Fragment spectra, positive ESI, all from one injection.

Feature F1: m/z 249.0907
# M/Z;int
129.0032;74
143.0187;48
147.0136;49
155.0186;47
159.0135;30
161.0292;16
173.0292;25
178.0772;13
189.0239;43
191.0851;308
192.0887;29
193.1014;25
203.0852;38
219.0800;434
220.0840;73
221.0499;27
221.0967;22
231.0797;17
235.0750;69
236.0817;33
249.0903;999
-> Mass differences fit CH2O to 219.0800. Best ion formula, uncertain: C17H13O2+. (p = 0.67). It comes off at 60 s.

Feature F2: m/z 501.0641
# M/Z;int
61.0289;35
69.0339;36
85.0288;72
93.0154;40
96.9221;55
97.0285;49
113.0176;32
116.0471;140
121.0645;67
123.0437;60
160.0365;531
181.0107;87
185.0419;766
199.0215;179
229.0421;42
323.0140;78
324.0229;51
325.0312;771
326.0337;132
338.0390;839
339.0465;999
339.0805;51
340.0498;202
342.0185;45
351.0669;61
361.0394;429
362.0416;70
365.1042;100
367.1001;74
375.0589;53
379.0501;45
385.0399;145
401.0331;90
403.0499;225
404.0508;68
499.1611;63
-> Ion formula C21H18NaO13+; adduct and structure open. It comes off at 61 s.

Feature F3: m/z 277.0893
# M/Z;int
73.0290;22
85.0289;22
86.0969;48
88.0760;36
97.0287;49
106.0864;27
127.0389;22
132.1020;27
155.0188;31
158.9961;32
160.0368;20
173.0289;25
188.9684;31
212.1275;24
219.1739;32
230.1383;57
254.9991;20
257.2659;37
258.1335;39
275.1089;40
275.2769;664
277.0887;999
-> By mass alone: 97.0287 C5H5O2+, 88.0760 C4H10NO+, 86.0969 C5H12N+. No formula scored well. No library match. It comes off at 61 s.

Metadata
Source: Nelumbo nucifera
Acquired on: Q Exactive
Study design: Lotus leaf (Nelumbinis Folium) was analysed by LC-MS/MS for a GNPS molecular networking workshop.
Run details: method: Q Exactive; material: leaf
Project: Workshop molecular network
